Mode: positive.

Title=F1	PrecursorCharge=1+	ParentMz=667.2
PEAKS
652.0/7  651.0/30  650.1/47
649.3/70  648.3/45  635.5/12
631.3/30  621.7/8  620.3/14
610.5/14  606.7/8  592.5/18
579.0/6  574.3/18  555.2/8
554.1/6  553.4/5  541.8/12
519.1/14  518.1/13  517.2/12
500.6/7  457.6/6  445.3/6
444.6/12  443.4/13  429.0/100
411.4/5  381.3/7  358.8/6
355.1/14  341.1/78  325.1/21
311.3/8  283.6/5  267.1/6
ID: Ion formula probably C30H35O17+. The call may need more than this one scan. Eluted at 47.9 min. Collision energy 35.

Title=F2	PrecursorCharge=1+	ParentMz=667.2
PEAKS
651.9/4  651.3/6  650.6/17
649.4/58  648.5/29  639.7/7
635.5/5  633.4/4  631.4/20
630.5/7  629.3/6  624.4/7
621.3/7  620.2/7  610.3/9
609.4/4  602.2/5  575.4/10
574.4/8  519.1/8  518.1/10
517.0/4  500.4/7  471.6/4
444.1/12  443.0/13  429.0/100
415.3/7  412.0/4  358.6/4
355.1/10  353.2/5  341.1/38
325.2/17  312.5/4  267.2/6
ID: Ion formula probably C30H35O17+. The call may need more than this one scan. Eluted at 47.9 min. Collision energy 35.

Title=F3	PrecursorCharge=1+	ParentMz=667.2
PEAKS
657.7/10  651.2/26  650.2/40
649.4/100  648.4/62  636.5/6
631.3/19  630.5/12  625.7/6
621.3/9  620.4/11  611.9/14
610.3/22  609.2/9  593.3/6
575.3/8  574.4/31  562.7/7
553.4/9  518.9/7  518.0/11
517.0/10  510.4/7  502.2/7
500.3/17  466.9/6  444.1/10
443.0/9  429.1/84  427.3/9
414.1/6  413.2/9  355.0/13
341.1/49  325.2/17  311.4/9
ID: Ion formula probably C30H35O17+. The call may need more than this one scan. Eluted at 48.2 min. Collision energy 35.

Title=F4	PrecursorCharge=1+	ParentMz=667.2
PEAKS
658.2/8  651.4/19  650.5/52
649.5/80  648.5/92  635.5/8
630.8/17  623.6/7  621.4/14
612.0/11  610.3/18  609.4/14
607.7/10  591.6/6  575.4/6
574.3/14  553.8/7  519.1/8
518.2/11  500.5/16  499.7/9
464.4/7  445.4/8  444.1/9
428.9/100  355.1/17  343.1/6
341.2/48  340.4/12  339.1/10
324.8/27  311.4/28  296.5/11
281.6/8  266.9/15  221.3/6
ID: Ion formula probably C30H35O17+. The call may need more than this one scan. Eluted at 48.3 min. Collision energy 35.

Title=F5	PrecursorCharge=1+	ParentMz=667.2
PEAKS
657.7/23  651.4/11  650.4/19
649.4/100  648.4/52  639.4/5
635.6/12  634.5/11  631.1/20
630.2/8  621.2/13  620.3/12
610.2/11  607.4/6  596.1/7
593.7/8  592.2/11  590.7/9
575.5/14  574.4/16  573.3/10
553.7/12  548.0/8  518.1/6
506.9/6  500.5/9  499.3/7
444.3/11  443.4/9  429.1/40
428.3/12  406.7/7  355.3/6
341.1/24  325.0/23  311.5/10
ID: Ion formula probably C30H35O17+. The call may need more than this one scan. Eluted at 49.6 min. Collision energy 35.

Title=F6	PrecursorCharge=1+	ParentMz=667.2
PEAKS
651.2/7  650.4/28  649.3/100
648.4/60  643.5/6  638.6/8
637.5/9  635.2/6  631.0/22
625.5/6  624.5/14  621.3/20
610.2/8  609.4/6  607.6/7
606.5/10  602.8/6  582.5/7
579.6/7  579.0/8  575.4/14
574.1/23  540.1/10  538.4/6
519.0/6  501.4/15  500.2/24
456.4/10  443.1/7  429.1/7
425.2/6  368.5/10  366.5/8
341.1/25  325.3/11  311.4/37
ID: Ion formula probably C30H35O17+. The call may need more than this one scan. Eluted at 50.9 min. Collision energy 35.

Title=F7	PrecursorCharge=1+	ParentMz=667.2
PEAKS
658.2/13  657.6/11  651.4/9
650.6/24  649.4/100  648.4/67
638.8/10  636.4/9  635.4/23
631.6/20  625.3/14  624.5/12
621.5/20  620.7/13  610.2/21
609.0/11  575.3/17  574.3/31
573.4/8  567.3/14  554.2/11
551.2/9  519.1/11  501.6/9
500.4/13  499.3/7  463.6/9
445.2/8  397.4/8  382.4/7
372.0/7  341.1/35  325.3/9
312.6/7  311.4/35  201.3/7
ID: Ion formula probably C30H35O17+. The call may need more than this one scan. Eluted at 51.2 min. Collision energy 35.

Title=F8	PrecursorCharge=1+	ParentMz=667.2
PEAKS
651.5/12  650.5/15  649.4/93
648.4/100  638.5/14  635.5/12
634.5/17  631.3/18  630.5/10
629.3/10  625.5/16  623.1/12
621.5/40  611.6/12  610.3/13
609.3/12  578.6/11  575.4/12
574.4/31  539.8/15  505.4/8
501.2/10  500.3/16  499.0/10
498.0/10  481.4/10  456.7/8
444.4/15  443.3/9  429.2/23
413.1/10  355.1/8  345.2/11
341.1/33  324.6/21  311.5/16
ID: Ion formula probably C30H35O17+. The call may need more than this one scan. Eluted at 51.5 min. Collision energy 35.

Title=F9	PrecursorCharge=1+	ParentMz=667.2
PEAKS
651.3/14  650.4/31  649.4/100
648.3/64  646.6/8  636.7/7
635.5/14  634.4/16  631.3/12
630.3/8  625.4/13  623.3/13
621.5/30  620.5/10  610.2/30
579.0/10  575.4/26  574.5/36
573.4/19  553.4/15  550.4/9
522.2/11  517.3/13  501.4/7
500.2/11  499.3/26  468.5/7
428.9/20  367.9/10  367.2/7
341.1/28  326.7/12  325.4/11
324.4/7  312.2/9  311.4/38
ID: Ion formula probably C30H35O17+. The call may need more than this one scan. Eluted at 51.6 min. Collision energy 35.

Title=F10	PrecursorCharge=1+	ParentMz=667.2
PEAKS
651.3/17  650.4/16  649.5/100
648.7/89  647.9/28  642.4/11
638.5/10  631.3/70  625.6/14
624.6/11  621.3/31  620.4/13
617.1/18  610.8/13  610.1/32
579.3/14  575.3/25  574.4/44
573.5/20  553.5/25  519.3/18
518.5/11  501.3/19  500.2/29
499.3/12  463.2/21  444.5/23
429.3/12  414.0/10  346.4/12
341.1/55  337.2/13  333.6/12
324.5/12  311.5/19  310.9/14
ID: Ion formula probably C30H35O17+. The call may need more than this one scan. Eluted at 51.7 min. Collision energy 35.

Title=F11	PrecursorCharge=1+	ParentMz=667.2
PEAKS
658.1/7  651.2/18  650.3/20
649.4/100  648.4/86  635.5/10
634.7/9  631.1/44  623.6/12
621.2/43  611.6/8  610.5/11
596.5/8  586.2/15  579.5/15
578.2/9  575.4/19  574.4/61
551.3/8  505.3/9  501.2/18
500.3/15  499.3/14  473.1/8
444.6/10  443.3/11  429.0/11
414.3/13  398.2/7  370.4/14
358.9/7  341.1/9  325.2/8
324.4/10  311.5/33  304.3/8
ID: Ion formula probably C30H35O17+. The call may need more than this one scan. Eluted at 52.4 min. Collision energy 35.

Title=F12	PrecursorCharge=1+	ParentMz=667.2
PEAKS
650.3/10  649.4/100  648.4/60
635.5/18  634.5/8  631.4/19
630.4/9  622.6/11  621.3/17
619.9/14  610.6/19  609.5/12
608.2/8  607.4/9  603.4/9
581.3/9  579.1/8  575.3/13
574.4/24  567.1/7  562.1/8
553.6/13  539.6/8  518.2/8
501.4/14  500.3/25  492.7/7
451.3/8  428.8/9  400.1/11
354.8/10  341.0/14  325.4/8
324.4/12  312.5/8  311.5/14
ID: Ion formula probably C30H35O17+. The call may need more than this one scan. Eluted at 52.5 min. Collision energy 35.

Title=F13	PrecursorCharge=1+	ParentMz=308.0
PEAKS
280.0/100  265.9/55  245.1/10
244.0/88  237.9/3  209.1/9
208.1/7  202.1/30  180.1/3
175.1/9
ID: Reads as inorganic or metal-containing ion. This scan alone may not settle the call. Eluted at 55.1 min. Collision energy 35.

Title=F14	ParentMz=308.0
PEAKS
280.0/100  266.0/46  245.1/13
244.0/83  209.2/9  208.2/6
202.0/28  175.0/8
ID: Reads as inorganic or metal-containing ion. This scan alone may not settle the call. Eluted at 55.1 min. Collision energy 35.

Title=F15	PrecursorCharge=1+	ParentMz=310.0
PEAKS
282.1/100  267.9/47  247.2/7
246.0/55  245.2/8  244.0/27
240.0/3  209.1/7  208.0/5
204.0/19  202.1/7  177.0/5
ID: Reads as inorganic or metal-containing ion. This scan alone may not settle the call. Eluted at 55.1 min. Collision energy 35.

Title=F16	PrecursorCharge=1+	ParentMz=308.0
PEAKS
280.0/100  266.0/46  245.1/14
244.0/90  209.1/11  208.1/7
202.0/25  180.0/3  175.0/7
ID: Reads as inorganic or metal-containing ion. This scan alone may not settle the call. Eluted at 55.1 min. Collision energy 35.

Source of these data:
Acquired on: LTQ-FT (Thermo Fisher Scientific)
Run details: a blank or control run
Study: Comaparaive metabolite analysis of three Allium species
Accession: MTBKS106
